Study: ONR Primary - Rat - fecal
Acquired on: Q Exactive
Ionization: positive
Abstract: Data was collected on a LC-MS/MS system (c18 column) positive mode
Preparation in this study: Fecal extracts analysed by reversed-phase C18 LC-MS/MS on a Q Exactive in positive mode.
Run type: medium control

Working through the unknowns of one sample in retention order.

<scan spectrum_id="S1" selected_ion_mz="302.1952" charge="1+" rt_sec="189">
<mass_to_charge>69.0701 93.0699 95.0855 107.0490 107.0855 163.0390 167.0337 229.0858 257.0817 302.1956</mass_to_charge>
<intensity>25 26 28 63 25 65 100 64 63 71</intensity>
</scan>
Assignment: Fragments with one fitting formula: 107.0855 C8H11+, 95.0855 C7H11+, 93.0699 C7H9+, 69.0701 C5H9+.

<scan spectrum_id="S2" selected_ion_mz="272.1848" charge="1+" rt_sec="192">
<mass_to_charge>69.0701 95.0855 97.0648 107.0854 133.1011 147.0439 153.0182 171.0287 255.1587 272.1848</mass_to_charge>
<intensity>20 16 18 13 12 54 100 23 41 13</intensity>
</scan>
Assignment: Best ion formula, uncertain: C14H26NO4+.
Peaks: m/z 69.0701 C5H9+ | m/z 95.0855 C7H11+ | m/z 97.0648 C6H9O+ | m/z 107.0854 C8H11+ | m/z 133.1011 C10H13+ | m/z 147.0439 C9H7O2+ | m/z 255.1587 C14H23O4+ (loss of NH3) | m/z 272.1848 precursor

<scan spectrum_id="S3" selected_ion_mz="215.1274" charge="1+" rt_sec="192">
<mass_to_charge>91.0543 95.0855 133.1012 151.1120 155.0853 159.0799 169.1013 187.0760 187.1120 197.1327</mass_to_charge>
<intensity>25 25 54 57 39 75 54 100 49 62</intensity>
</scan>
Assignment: Best ion formula, uncertain: C11H19O4+.

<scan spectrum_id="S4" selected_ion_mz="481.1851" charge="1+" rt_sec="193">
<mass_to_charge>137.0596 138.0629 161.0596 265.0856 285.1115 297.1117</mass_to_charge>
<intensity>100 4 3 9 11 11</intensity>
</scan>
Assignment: Best ion formula, uncertain: C27H29O8+.
Peaks: m/z 137.0596 C8H9O2+ | m/z 265.0856 C17H13O3+ | m/z 285.1115 C17H17O4+ | m/z 297.1117 C18H17O4+

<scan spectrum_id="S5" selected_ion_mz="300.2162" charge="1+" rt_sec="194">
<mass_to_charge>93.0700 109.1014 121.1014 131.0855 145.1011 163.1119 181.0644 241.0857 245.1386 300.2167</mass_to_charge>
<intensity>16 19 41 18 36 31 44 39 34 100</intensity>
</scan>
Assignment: Fragments with one fitting formula: 121.1014 C9H13+, 109.1014 C8H13+, 93.0700 C7H9+.

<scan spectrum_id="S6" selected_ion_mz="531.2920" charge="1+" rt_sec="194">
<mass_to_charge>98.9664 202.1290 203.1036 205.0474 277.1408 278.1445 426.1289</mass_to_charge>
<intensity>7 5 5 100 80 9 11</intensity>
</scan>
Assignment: Best ion formula, uncertain: C28H44NaO8+.
Peaks: m/z 203.1036 C11H16NaO2+ | m/z 205.0474 C9H10NaO4+ | m/z 277.1408 C14H22NaO4+

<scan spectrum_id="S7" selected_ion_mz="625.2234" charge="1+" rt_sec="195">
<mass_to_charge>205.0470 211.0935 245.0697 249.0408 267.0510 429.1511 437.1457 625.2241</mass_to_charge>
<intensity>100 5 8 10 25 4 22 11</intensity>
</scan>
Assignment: Best ion formula, uncertain: C31H38NaO12+.
Peaks: m/z 205.0470 C9H10NaO4+ | m/z 211.0935 C9H16NaO4+ | m/z 429.1511 C21H26NaO8+ | m/z 625.2241 precursor

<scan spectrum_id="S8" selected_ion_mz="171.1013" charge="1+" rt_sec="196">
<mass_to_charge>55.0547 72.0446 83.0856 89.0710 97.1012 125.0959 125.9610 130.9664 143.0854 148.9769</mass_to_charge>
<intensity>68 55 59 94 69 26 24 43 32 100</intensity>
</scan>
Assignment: Composition C9H15O3+; not identified further. A better scan would help confirm this.
